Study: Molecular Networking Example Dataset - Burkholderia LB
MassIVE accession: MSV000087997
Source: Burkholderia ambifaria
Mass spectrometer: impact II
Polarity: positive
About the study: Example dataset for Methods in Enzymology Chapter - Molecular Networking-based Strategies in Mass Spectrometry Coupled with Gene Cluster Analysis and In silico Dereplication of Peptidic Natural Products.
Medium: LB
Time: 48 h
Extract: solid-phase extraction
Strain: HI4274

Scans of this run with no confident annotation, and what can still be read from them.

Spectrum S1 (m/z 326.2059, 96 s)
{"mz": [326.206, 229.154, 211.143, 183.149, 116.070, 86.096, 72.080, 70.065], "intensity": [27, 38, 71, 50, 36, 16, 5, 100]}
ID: Tentatively Pro-Ile-Pro, CCC(C)C(NC(=O)C1CCCN1)C(=O)N1CCCC1C(=O)O or a related isomer (C16H27N3O4, [M+H]+).
Structure candidates for C16H27N3O4 [M+H]+, most likely first: 0.39 Pro-Ile-Pro, CCC(C)C(NC(=O)C1CCCN1)C(=O)N1CCCC1C(=O)O; 0.07 Pro-Leu-Pro, CC(C)CC(NC(=O)C1CCCN1)C(=O)N1CCCC1C(=O)O; 0.04 Ile-Pro-Pro, CCC(C)C(N)C(=O)N1CCCC1C(=O)N1CCCC1C(=O)O; 0.50 other
Assigned peaks: m/z 70.065 C4H8N+; m/z 72.080 C4H10N+; m/z 86.096 C5H12N+; m/z 116.070 C5H10NO2+; m/z 183.149 C10H19N2O+; m/z 211.143 C11H19N2O2+; m/z 229.154 C11H21N2O3+ loss of C5H7NO; m/z 326.206 C16H28N3O4+ (precursor)

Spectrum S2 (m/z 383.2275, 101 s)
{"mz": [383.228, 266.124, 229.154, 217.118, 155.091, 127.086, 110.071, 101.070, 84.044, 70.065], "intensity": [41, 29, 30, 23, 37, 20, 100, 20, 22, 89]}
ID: Best ion formula, uncertain: C18H31N4O5+.
Assigned peaks: m/z 70.065 C4H8N+; m/z 84.044 C4H6NO+; m/z 101.070 C4H9N2O+; m/z 110.071 C5H8N3+; m/z 127.086 C6H11N2O+; m/z 155.091 C6H11N4O+; m/z 217.118 C9H17N2O4+; m/z 229.154 C11H21N2O3+; m/z 383.228 C18H31N4O5+ (precursor)

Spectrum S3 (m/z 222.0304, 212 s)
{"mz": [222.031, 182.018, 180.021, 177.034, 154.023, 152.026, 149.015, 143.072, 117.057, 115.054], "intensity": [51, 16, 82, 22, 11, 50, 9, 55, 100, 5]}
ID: Likely formula C11H8ClNO2 ([M+H]+, ion C11H9ClNO2+). Likely class: Indoles and derivatives.
Assigned peaks: m/z 115.054 C9H7+; m/z 149.015 C9H6Cl+ loss of C2H3NO2; m/z 152.026 C8H7ClN+ loss of C3H2O2; m/z 180.021 C9H7ClNO+ loss of C2H2O; m/z 222.031 C11H9ClNO2+ (precursor)

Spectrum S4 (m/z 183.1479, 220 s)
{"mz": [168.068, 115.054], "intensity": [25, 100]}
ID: The ion is C10H19N2O+. May be an in-source fragment.

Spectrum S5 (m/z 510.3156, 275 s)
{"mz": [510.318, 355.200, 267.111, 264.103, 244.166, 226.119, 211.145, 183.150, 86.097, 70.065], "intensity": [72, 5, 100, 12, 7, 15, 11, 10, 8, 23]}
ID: Fragments with one fitting formula: 86.097 C5H12N+, 70.065 C4H8N+. No confident formula. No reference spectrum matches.

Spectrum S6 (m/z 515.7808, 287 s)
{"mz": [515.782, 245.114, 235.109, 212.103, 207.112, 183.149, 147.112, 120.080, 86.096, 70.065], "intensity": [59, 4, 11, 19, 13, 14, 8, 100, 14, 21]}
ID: Fragments with one fitting formula: 120.080 C8H10N+, 86.096 C5H12N+, 70.065 C4H8N+. No confident formula. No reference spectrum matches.

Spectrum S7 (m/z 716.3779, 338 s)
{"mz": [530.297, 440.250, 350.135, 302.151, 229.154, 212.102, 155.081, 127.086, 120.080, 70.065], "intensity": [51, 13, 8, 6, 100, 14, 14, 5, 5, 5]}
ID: Fragments with one fitting formula: 120.080 C8H10N+, 70.065 C4H8N+. No confident formula. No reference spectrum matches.

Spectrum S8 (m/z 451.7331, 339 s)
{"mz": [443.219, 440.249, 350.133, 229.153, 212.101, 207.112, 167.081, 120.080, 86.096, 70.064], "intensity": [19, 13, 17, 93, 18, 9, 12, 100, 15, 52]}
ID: Fragments with one fitting formula: 86.096 C5H12N+, 70.064 C4H8N+. No confident formula. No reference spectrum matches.
